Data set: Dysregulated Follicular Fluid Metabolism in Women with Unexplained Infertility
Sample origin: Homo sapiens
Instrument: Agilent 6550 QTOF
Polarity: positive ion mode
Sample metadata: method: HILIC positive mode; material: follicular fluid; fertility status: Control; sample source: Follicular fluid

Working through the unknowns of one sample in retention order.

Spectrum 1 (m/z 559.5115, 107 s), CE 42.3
559.5110	52	precursor
550.6167	11
312.3207	6
311.3102	20
310.3067	85	C20H40NO+
309.3198	7
284.2893	7
283.2796	13
282.2752	100	C18H36NO+
281.2924	11	C18H37N2+
266.1017	6
238.1084	11
235.0575	18
234.9775	10
221.0187	48
202.1777	8	C11H24NO2+
202.1079	6
202.0840	8
195.9682	11
191.0042	7
147.1141	30
143.0809	7
134.0697	8
133.0848	17
132.9853	17
127.1114	7	C8H15O+
126.1007	7
123.1137	7
121.0297	8
119.0849	12	C9H11+
115.0845	9
114.8898	11
113.1056	13	C6H13N2+
112.8927	16
109.0992	6
102.0886	11
Interpretation: C34H68N2NaO2+; most likely C34H68N2O2 as [M+Na]+. No structure assigned. Another ion of the same compound would help confirm this. Confidence 0.88.

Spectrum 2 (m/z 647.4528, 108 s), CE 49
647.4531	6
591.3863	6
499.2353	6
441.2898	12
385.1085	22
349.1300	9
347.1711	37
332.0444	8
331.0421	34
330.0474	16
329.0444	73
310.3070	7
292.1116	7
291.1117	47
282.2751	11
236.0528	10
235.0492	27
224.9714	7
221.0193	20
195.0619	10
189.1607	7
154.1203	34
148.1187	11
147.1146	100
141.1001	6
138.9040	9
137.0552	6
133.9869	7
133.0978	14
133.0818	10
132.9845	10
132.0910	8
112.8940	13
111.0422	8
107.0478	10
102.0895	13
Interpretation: Ion formula probably C42H64O3P+. This spectrum alone may not be enough to confirm it. Much of the strong signal is not assigned to this ion.

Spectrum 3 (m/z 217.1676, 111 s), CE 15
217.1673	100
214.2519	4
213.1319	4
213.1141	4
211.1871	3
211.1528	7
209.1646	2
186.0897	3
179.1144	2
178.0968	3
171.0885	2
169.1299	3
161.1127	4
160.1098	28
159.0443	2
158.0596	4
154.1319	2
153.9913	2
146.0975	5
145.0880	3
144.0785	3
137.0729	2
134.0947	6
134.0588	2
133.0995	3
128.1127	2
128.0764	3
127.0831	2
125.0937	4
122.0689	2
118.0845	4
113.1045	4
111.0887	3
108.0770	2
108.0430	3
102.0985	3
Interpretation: Low-mass fragments fit 134.0947 C9H12N+, 133.0995 C10H13+. Formula: undetermined. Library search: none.

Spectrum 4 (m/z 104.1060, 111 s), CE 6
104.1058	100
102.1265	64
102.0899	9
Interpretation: Ion formula probably C5H14NO+. May be an in-source fragment.

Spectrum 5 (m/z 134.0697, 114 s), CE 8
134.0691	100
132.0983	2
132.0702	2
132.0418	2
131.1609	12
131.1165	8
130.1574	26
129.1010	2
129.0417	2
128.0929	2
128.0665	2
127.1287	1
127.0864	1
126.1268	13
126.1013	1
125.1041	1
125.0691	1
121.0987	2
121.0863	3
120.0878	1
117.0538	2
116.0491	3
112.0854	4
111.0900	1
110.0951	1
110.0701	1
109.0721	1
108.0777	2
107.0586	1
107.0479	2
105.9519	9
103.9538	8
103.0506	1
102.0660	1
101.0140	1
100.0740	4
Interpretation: Formula: undetermined. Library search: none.

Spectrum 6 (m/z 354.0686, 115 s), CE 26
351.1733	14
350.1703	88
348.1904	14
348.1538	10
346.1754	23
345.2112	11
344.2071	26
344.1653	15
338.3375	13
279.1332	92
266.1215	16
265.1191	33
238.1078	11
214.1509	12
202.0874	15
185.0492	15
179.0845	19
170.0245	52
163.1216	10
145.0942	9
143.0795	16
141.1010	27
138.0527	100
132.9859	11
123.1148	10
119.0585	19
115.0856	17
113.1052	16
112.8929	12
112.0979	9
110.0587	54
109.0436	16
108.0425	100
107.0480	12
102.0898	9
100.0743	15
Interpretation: Ion formula probably C15H14F2N3O3S+. This scan alone may not settle the call. Much of the strong signal is not assigned to this ion.

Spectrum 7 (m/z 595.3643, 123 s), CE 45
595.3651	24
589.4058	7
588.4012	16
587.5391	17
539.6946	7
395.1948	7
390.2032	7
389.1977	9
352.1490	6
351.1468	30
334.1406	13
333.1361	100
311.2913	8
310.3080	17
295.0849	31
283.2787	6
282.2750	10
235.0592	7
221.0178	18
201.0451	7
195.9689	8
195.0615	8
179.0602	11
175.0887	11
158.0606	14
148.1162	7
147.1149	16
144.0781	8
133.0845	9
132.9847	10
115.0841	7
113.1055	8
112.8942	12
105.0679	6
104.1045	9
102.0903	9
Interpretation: Low-mass fragments fit 147.1149 C11H15+, 113.1055 C6H13N2+. Formula: undetermined. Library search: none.

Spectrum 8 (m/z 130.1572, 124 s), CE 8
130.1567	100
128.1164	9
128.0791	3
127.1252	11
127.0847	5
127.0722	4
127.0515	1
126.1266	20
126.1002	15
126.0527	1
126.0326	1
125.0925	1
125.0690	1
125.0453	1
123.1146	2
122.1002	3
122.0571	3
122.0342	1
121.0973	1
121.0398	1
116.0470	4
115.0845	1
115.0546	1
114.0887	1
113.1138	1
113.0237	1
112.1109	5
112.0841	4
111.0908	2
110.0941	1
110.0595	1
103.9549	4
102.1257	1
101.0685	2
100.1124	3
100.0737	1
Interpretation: Formula: undetermined. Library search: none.

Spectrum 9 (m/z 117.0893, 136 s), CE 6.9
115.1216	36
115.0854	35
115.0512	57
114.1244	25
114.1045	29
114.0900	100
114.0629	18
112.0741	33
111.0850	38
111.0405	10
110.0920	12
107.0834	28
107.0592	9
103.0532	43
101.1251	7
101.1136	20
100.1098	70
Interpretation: Formula: undetermined. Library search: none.

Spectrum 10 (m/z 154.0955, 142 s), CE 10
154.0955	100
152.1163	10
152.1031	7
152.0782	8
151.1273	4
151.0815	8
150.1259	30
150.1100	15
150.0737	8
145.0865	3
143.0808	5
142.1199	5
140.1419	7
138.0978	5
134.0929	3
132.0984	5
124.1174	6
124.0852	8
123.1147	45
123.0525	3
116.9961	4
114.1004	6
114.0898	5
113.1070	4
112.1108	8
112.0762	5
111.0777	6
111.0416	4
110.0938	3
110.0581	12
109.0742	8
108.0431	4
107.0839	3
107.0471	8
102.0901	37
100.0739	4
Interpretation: Neutral losses: CH2O to 124.0852, CH3NO to 109.0742. Low-mass fragments fit 124.0852 C6H10N3+, 109.0742 C6H9N2+, 107.0839 C8H11+. Formula: undetermined. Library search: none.

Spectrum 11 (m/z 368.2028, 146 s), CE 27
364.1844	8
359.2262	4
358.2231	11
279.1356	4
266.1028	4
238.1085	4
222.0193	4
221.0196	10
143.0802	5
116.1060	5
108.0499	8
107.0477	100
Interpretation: Low-mass fragments fit 143.0802 C6H11N2O2+. Ranked ion formulas (unconfirmed): C19H30NO6+ (39% of fragment height). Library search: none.

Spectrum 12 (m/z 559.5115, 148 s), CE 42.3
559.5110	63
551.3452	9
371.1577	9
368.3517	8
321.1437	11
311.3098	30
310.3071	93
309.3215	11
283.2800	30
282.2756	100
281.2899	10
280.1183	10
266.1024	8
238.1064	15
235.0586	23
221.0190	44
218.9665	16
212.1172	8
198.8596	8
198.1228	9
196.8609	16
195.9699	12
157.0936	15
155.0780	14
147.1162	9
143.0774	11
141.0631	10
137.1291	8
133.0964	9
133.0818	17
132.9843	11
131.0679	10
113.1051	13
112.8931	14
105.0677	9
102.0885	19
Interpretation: Ion formula probably C34H68N2NaO2+. Another ion of the same compound would help confirm this.

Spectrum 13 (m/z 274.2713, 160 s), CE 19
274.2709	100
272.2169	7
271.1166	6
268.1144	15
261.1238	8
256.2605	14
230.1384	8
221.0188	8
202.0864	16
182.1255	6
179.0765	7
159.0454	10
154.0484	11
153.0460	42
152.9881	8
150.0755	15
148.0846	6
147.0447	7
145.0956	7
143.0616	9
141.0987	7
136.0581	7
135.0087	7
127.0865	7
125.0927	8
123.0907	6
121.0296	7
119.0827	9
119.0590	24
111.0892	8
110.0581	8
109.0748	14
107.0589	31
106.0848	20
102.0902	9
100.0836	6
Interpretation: Ion formula probably C16H36NO2+. This scan alone may not settle the call. Much of the strong signal is not assigned to this ion.

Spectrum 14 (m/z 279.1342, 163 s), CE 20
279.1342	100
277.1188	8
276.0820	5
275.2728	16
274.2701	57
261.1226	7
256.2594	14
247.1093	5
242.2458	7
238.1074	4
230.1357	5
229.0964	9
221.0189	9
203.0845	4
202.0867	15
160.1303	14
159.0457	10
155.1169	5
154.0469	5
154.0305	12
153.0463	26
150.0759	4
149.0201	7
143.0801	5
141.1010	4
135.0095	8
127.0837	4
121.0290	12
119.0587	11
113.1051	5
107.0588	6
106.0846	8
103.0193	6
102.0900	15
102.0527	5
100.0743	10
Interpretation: Neutral losses: H2O to 261.1226. Low-mass fragments fit 155.1169 C8H15N2O+, 143.0801 C6H11N2O2+, 119.0587 C7H7N2+, 107.0588 C6H7N2+, 106.0846 C4H12NO2+. Formula: undetermined. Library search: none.

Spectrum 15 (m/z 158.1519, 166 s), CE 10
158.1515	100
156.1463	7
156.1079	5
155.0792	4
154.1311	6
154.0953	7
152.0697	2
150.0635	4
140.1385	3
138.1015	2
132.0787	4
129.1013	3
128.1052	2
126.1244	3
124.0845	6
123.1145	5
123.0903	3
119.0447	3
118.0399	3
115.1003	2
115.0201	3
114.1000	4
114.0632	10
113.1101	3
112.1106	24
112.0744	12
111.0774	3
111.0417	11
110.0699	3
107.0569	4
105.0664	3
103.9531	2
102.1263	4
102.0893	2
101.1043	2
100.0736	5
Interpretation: Neutral losses: H2O + NH3 to 123.1145, C2H6O to 112.1106. Low-mass fragments fit 112.1106 C7H14N+, 102.1263 C6H16N+. Formula: undetermined. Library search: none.
